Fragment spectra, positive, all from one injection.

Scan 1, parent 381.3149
Faint, <10%: 290.0684 133.0117 283.1257
Moderate, 10-40%: 72.0526 381.3148 [C27H41O+ (precursor)] 133.1018 [C10H13+]
Intense, >40%: 245.2267 [C18H29+]
Ion formula probably C27H41O+. Confidence 0.68. tR 941 s.
Candidates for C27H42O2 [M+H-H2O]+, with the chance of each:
  25-hydroxycholest-4,6-dien-3-one, CC(CCCC(C)(C)O)C1CCC2C3C=CC4=CC(=O)CCC4(C)C3CCC12C: 0.12
  something else: 0.88

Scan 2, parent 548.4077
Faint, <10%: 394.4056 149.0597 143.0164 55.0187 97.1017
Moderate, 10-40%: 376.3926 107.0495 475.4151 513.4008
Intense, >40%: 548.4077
Small ions: 107.0495 C7H7O+, 97.1017 C7H13+, 55.0187 C3H3O+. No confident formula. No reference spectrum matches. tR 942 s.

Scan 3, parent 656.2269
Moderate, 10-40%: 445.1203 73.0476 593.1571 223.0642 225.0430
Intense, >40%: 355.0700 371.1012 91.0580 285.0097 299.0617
Reads as siloxane background ion. Confidence 0.95. tR 940 s.

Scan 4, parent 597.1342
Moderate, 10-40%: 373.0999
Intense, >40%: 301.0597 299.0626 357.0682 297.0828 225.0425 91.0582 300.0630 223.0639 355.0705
No confident formula. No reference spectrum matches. tR 940 s.

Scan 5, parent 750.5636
Faint, <10%: 125.0003 [C2H6O4P+] 81.0705 60.0813 95.0859 104.1071
Moderate, 10-40%: 750.5657 [C40H81NO9P+ (precursor)] 86.0971 [C5H12N+]
Intense, >40%: 184.0735
Composition C40H81NO9P+; not identified further. Likely class: Glycerophospholipids. Confidence 1.00. tR 940 s.

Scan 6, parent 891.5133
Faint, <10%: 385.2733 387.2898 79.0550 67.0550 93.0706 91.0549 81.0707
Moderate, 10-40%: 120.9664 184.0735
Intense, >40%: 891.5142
Small ions: 93.0706 C7H9+, 91.0549 C7H7+, 81.0707 C6H9+, 79.0550 C6H7+, 67.0550 C5H7+. No confident formula. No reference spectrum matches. tR 940 s.

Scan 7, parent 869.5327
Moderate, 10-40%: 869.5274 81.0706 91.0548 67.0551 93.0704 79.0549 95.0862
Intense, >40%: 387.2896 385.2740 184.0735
Small ions: 95.0862 C7H11+, 93.0704 C7H9+, 91.0548 C7H7+, 81.0706 C6H9+, 79.0549 C6H7+, 67.0551 C5H7+. No confident formula. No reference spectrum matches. tR 941 s.

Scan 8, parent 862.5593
Faint, <10%: 81.0705 [C6H9+] 95.0863 [C7H11+] 93.0705 [C7H9+] 109.1020 [C8H13+] 79.0550 [C6H7+]
Moderate, 10-40%: 86.0970 [C5H12N+] 67.0551 [C5H7+]
Intense, >40%: 184.0734 363.2895 [C23H39O3+] 385.2738
Ion C48H81NO10P+, likely [M+H]+ of C48H80NO10P; structure open. Confidence 0.89. tR 940 s.

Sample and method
Organism: Mus musculus
MS platform: Q Exactive
Study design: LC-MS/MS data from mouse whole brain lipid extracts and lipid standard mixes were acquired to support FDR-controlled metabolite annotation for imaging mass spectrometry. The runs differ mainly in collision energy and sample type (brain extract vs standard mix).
Genotype: wild type
Material: whole brain
Extract: chloroform lipid extract, 3x diluted
Method: reverse phase LC, Q Exactive, positive mode
Project: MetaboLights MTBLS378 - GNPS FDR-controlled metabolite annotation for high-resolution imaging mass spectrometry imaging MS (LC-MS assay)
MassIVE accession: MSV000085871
